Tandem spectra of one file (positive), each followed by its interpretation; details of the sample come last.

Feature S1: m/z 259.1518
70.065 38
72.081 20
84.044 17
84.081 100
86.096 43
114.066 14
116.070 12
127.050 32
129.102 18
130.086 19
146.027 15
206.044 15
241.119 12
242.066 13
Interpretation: Small ions: 129.102 C6H13N2O+, 114.066 C4H8N3O+, 86.096 C5H12N+, 84.081 C5H10N+, 84.044 C4H6NO+, 72.081 C4H10N+, 70.065 C4H8N+. Formula: undetermined. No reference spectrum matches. RT = 63 s

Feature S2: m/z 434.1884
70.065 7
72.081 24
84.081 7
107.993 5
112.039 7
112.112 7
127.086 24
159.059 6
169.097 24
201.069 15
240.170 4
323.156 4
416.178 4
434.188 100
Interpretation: C17H32N5O4S2+; most likely C17H31N5O4S2 as [M+H]+. No structure assigned. RT = 63 s.
Fragment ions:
- 70.065 C4H8N+
- 72.081 C4H10N+
- 84.081 C5H10N+
- 107.993 C2H6NS2+
- 112.039 C5H6NO2+
- 112.112 C7H14N+
- 127.086 C6H11N2O+
- 159.059 C6H11N2OS+
- 169.097 C8H13N2O2+
- 240.170 C12H22N3O2+
- 323.156 C12H27N4O2S2+
- 416.178 C17H30N5O3S2+ loss of H2O
- 434.188 C17H32N5O4S2+ (precursor)

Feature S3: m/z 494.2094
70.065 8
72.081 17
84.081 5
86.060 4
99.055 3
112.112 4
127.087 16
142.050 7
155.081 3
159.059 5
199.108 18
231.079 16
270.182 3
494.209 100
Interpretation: Small ions: 155.081 C7H11N2O2+, 142.050 C6H8NO3+, 127.087 C6H11N2O+, 112.112 C7H14N+, 99.055 C4H7N2O+, 86.060 C4H8NO+, 84.081 C5H10N+, 72.081 C4H10N+, 70.065 C4H8N+. Formula candidates: C27H32N3O4S+ 0.21. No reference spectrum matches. RT = 65 s

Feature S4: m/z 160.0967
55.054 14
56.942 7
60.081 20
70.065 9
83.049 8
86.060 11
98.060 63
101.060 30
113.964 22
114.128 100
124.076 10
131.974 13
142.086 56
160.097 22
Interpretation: C7H14NO3+; most likely C7H13NO3 as [M+H]+. No structure assigned. RT = 65 s.
Fragment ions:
- 55.054 C4H7+
- 60.081 C3H10N+
- 70.065 C4H8N+ loss of C3H6O3
- 83.049 C5H7O+ loss of C2H7NO2
- 86.060 C4H8NO+ loss of C3H6O2
- 98.060 C5H8NO+ loss of C2H6O2
- 101.060 C5H9O2+ loss of C2H5NO
- 124.076 C7H10NO+ loss of 2 H2O
- 142.086 C7H12NO2+ loss of H2O
- 160.097 C7H14NO3+ (precursor)
Ranked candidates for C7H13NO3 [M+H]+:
- 1-(2,3-dihydroxypropyl)pyrrolidin-2-one, O=C1CCCN1CC(O)CO (in silico), p=0.12
- something else, p=0.88

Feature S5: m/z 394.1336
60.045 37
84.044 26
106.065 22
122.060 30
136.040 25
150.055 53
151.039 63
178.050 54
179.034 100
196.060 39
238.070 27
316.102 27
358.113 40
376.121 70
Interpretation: [M+H]+ of C15H23NO11; a weak lead is CC(=O)NC1C(O)CC(O)(C(=O)O)OC1C(OC(C)=O)C(O)COC(C)=O or something close to it. RT = 66 s.
Fragment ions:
- 60.045 C2H6NO+
- 84.044 C4H6NO+
- 106.065 C7H8N+
- 122.060 C7H8NO+
- 136.040 C7H6NO2+
- 150.055 C8H8NO2+
- 151.039 C8H7O3+
- 178.050 C9H8NO3+
- 179.034 C9H7O4+
- 196.060 C9H10NO4+
- 316.102 C13H18NO8+ loss of C2H6O3
- 358.113 C15H20NO9+ loss of 2 H2O
Ranked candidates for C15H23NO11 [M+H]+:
- CC(=O)NC1C(O)CC(O)(C(=O)O)OC1C(OC(C)=O)C(O)COC(C)=O, p=0.20
- CC(=O)NC1C(O)CC(O)(C(=O)O)OC1C(O)C(COC(C)=O)OC(C)=O, p=0.14
- CC(=O)NC(C(O)CC(=O)C(=O)O)C(O)C(OC(C)=O)C(O)COC(C)=O, p=0.06
- CC(=O)NC(C(O)CC(=O)C(=O)O)C(O)C(O)C(COC(C)=O)OC(C)=O, p=0.04
- something else, p=0.56

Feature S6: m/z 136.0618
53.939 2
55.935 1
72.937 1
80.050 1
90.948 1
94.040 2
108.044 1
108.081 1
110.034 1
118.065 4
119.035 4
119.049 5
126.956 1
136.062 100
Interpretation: Ion formula C5H6N5+; adduct and structure open. RT = 67 s

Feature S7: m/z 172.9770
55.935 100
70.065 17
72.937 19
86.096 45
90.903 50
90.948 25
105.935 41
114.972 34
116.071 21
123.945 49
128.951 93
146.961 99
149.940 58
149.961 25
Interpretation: Reads as inorganic or metal-containing ion. RT = 67 s

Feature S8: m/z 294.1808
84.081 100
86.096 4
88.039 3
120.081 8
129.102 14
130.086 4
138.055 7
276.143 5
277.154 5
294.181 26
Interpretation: [M+H]+ of C15H23N3O3; a weak lead is Lysylphenylalanine, NCCCCC(N)C(=O)NC(Cc1ccccc1)C(=O)O or something close to it. Class: Carboxylic acids and derivatives. RT = 68 s.
Fragment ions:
- 84.081 C5H10N+
- 86.096 C5H12N+
- 120.081 C8H10N+
- 129.102 C6H13N2O+
- 138.055 C7H8NO2+
- 277.154 C15H21N2O3+ loss of NH3
- 294.181 C15H24N3O3+ (precursor)
Ranked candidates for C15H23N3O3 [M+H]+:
- Lysylphenylalanine, NCCCCC(N)C(=O)NC(Cc1ccccc1)C(=O)O, p=0.56
- phenylalanyllysine, NCCCCC(NC(=O)C(N)Cc1ccccc1)C(=O)O, p=0.06
- something else, p=0.38

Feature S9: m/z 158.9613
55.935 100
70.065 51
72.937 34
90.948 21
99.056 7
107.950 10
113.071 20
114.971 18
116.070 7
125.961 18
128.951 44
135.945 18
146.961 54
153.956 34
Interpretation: Probably not a sample metabolite as such: iron adduct ion, FeC3H5NO3+. RT = 68 s

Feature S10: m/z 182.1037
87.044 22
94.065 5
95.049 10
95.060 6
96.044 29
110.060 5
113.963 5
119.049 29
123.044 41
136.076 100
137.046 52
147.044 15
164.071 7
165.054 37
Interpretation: Neutral losses: C2H7N to 137.046. Small ions: 137.046 C5H5N4O+, 136.076 C8H10NO+, 123.044 C7H7O2+, 95.060 C5H7N2+. Formula: undetermined. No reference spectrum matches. RT = 70 s

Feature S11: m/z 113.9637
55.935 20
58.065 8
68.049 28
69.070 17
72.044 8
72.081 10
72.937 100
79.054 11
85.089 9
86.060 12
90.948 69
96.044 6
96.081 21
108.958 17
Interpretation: Probably not a sample metabolite as such: iron adduct ion, FeC2H4NO+. RT = 73 s

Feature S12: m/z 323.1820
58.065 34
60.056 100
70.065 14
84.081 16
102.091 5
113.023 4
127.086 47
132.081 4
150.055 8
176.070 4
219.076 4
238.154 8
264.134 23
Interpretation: Ion formula probably C14H23N6O3+. RT = 74 s.
Fragment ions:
- 58.065 C3H8N+
- 70.065 C4H8N+
- 84.081 C5H10N+
- 102.091 C5H12NO+
- 113.023 C5H5O3+
- 127.086 C6H11N2O+
- 150.055 C8H8NO2+
- 176.070 C10H10NO2+
- 219.076 C11H11N2O3+
- 264.134 C13H18N3O3+ loss of CH5N3

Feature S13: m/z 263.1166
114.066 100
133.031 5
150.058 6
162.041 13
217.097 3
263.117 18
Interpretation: [M+H]+ of C9H18N4O3S; a weak lead is CSCCC(NC(=O)CN(C)C(=N)N)C(=O)O or something close to it. Class: Carboxylic acids and derivatives. RT = 75 s.
Fragment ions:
- 114.066 C4H8N3O+
- 133.031 C5H9O2S+
- 150.058 C5H12NO2S+
- 263.117 C9H19N4O3S+ (precursor)
Ranked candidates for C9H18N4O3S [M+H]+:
- CSCCC(NC(=O)CN(C)C(=N)N)C(=O)O, p=0.67
- something else, p=0.33

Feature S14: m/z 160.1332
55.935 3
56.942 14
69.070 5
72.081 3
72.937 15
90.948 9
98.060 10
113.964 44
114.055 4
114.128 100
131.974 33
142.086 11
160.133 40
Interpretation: Ion formula C8H18NO2+; adduct and structure open. RT = 76 s

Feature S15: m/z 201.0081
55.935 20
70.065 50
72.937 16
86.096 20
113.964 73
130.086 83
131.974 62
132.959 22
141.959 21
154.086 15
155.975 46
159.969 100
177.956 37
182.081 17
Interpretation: Reads as inorganic or metal-containing ion. RT = 80 s

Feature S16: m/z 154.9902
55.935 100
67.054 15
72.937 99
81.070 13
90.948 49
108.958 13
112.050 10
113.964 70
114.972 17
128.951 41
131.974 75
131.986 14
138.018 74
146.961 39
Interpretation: Reads as inorganic or metal-containing ion. RT = 84 s

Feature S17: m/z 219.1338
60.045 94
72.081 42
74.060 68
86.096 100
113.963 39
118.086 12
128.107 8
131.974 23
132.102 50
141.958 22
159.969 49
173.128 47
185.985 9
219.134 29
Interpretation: Likely Serylleucine, CC(C)CC(NC(=O)C(N)CO)C(=O)O or a close isomer (C9H18N2O4, [M+H]+). Class: Carboxylic acids and derivatives. RT = 87 s.
Fragment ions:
- 60.045 C2H6NO+
- 72.081 C4H10N+
- 74.060 C3H8NO+
- 86.096 C5H12N+
- 118.086 C5H12NO2+
- 128.107 C7H14NO+ loss of C2H5NO3
- 132.102 C6H14NO2+ loss of C3H5NO2
- 173.128 C8H17N2O2+ loss of CH2O2
- 219.134 C9H19N2O4+ (precursor)
Ranked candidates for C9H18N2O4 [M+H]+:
- Serylleucine, CC(C)CC(NC(=O)C(N)CO)C(=O)O, p=0.47
- Ser-Ile, CCC(C)C(NC(=O)C(N)CO)C(=O)O, p=0.09
- something else, p=0.44

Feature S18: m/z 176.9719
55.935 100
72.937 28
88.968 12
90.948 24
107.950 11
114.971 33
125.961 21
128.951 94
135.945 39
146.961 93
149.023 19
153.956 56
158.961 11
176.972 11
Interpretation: Reads as inorganic or metal-containing ion. RT = 91 s

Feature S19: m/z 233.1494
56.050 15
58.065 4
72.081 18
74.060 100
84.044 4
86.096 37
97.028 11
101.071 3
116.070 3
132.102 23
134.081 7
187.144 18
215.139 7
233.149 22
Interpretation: C10H21N2O4+; most likely C10H20N2O4 as [M+H]+. No structure assigned. Class: Carboxylic acids and derivatives. RT = 96 s.
Fragment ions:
- 56.050 C3H6N+
- 72.081 C4H10N+
- 74.060 C3H8NO+
- 86.096 C5H12N+
- 97.028 C5H5O2+
- 132.102 C6H14NO2+
- 134.081 C5H12NO3+ loss of C5H9NO
- 187.144 C9H19N2O2+ loss of CH2O2
- 215.139 C10H19N2O3+ loss of H2O
- 233.149 C10H21N2O4+ (precursor)
Ranked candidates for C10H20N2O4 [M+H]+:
- Threonylleucine, CC(C)CC(NC(=O)C(N)C(C)O)C(=O)O, p=0.30
- Thr-Ile, CCC(C)C(NC(=O)C(N)C(C)O)C(=O)O, p=0.10
- something else, p=0.60

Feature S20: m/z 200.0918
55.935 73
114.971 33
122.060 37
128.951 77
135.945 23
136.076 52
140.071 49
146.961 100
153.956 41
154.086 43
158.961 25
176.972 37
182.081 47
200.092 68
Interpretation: Ion formula C9H14NO4+; adduct and structure open. A better scan would help confirm this. Much of the strong signal is not assigned to this ion. RT = 99 s

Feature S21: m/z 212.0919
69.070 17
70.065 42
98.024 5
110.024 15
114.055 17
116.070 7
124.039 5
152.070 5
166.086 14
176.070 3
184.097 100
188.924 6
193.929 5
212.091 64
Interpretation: [M+H-H2O]+ of C10H15NO5; best candidate, uncertain: 1-(4-carboxybutanoyl)pyrrolidine-2-carboxylic acid, O=C(O)CCCC(=O)N1CCCC1C(=O)O. RT = 100 s.
Fragment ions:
- 69.070 C5H9+
- 70.065 C4H8N+
- 98.024 C4H4NO2+
- 110.024 C5H4NO2+
- 114.055 C5H8NO2+ loss of C5H6O2
- 116.070 C5H10NO2+ loss of C5H4O2
- 124.039 C6H6NO2+ loss of C4H8O2
- 152.070 C8H10NO2+ loss of C2H4O2
- 166.086 C9H12NO2+ loss of CH2O2
- 184.097 C9H14NO3+ loss of CO
- 212.091 C10H14NO4+ (precursor)
Ranked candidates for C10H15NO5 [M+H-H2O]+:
- 1-(4-carboxybutanoyl)pyrrolidine-2-carboxylic acid, O=C(O)CCCC(=O)N1CCCC1C(=O)O, p=0.64
- something else, p=0.36

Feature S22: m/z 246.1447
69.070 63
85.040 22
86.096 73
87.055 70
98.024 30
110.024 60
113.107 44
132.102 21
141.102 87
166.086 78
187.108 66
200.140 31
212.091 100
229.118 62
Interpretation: C10H20N3O4+; most likely C10H19N3O4 as [M+H]+. No structure assigned. Class: Carboxylic acids and derivatives. RT = 101 s.
Fragment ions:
- 69.070 C5H9+
- 85.040 C3H5N2O+
- 86.096 C5H12N+
- 87.055 C3H7N2O+
- 98.024 C4H4NO2+
- 110.024 C5H4NO2+
- 113.107 C6H13N2+
- 132.102 C6H14NO2+
- 141.102 C7H13N2O+
- 166.086 C9H12NO2+ loss of CH8N2O2
- 187.108 C8H15N2O3+ loss of C2H5NO
- 200.140 C9H18N3O2+ loss of CH2O2
- 229.118 C10H17N2O4+ loss of NH3
Ranked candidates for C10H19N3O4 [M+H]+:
- Asparaginyl-Isoleucine, CCC(C)C(NC(=O)C(N)CC(N)=O)C(=O)O, p=0.18
- Asn-Leu, CC(C)CC(NC(=O)C(N)CC(N)=O)C(=O)O, p=0.04
- something else, p=0.78

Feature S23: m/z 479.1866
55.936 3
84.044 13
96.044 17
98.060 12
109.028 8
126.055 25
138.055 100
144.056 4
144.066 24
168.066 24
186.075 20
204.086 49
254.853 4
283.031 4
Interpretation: Likely (NAG)(NAM)-None, CC(=O)NC1C(OC2C(CO)OC(O)C(NC(C)=O)C2OC(C)C(=O)O)OC(CO)C(O)C1O or a close isomer (C19H32N2O13, [M+H-H2O]+). Class: Organooxygen compounds. RT = 103 s.
Fragment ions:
- 84.044 C4H6NO+
- 96.044 C5H6NO+
- 98.060 C5H8NO+
- 109.028 C6H5O2+
- 126.055 C6H8NO2+
- 138.055 C7H8NO2+
- 144.066 C6H10NO3+
- 168.066 C8H10NO3+
- 186.075 C8H12NO4+
- 204.086 C8H14NO5+
Ranked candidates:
- (NAG)(NAM)-None, CC(=O)NC1C(OC2C(CO)OC(O)C(NC(C)=O)C2OC(C)C(=O)O)OC(CO)C(O)C1O as [M+H-H2O]+, p=0.48
- (NAG)(anNAM)-None, CC(=O)NC1C(OC2C3COC(O3)C(NC(C)=O)C2OC(C)C(=O)O)OC(CO)C(O)C1O as [M+H]+, p=0.07
- beta-MurNAc-(1->4)-GlcpNAc, CC(=O)NC1C(O)OC(CO)C(OC2OC(CO)C(O)C(OC(C)C(=O)O)C2NC(C)=O)C1O as [M+H-H2O]+, p=0.07
- CC(=O)NC1C(OC(=O)C(C)OC2C(O)C(CO)OC(O)C2NC(C)=O)OC(CO)C(O)C1O as [M+H-H2O]+, p=0.03
- something else, p=0.35

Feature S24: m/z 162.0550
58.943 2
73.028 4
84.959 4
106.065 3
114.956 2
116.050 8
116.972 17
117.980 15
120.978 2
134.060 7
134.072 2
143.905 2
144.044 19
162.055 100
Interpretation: C9H8NO2+; most likely C9H7NO2 as [M+H]+. No structure assigned. RT = 104 s

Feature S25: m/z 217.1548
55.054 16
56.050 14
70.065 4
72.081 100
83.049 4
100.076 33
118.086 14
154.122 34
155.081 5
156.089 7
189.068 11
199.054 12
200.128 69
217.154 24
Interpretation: [M+H]+ of C10H20N2O3; best candidate, uncertain: 2-(5-aminopentanoylamino)-3-methylbutanoic acid, CC(C)C(NC(=O)CCCCN)C(=O)O. Class: Carboxylic acids and derivatives. RT = 107 s.
Fragment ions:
- 55.054 C4H7+
- 56.050 C3H6N+
- 72.081 C4H10N+
- 100.076 C5H10NO+
- 118.086 C5H12NO2+ loss of C5H9NO
- 154.122 C9H16NO+ loss of CH5NO2
- 155.081 C7H11N2O2+ loss of C3H10O
- 200.128 C10H18NO3+ loss of NH3
- 217.154 C10H21N2O3+ (precursor)
Ranked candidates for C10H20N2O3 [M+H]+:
- 2-(5-aminopentanoylamino)-3-methylbutanoic acid, CC(C)C(NC(=O)CCCCN)C(=O)O, p=0.62
- 2-(5-aminopentanoylamino)pentanoic acid, CCCC(NC(=O)CCCCN)C(=O)O, p=0.05
- something else, p=0.33

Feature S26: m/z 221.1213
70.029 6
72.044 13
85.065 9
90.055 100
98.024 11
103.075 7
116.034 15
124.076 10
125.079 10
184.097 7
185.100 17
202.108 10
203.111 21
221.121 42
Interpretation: [M+H]+ of C9H17NO5, probably pantothenic acid, CC(C)(CO)C(O)C(=O)NCCC(=O)O. The selected precursor is its M+1 isotope peak. RT = 107 s

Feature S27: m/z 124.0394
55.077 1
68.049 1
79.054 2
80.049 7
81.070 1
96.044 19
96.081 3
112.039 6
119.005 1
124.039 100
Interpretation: C6H6NO2+; most likely C6H5NO2 as [M+H]+. No structure assigned. RT = 108 s.
Fragment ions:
- 68.049 C4H6N+ loss of C2O2
- 80.049 C5H6N+ loss of CO2
- 96.044 C5H6NO+ loss of CO
- 124.039 C6H6NO2+ (precursor)

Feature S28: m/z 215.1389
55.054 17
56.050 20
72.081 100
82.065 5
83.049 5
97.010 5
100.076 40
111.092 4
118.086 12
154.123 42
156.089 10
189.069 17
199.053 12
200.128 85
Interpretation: C10H19N2O3+; most likely C10H18N2O3 as [M+H]+. No structure assigned. Class: Carboxylic acids and derivatives. A better scan would help confirm this. RT = 110 s.
Fragment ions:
- 55.054 C4H7+
- 56.050 C3H6N+
- 72.081 C4H10N+
- 82.065 C5H8N+
- 83.049 C5H7O+
- 100.076 C5H10NO+
- 111.092 C6H11N2+
- 118.086 C5H12NO2+ loss of C5H7NO
- 154.123 C9H16NO+ loss of CH3NO2
Ranked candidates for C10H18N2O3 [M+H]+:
- 1-(5-aminopentanoyl)pyrrolidine-2-carboxylic acid, NCCCCC(=O)N1CCCC1C(=O)O (in silico), p=0.16
- something else, p=0.84

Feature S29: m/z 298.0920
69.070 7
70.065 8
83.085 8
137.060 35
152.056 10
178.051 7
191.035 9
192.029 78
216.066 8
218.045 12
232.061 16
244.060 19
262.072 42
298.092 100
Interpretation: C13H16NO7+; most likely C13H15NO7 as [M+H]+. No structure assigned. RT = 112 s.
Fragment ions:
- 69.070 C5H9+
- 70.065 C4H8N+
- 83.085 C6H11+
- 137.060 C8H9O2+
- 152.056 C4H10NO5+
- 192.029 C9H6NO4+
- 216.066 C12H10NO3+ loss of CH6O4
- 218.045 C11H8NO4+ loss of C2H8O3
- 232.061 C12H10NO4+ loss of CH6O3
- 244.060 C13H10NO4+ loss of 3 H2O
- 298.092 C13H16NO7+ (precursor)

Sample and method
Organism: Mus musculus
MS platform: Q Exactive
Sample: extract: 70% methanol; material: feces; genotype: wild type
Project: BAAT knockout mouse metabolome
Accession: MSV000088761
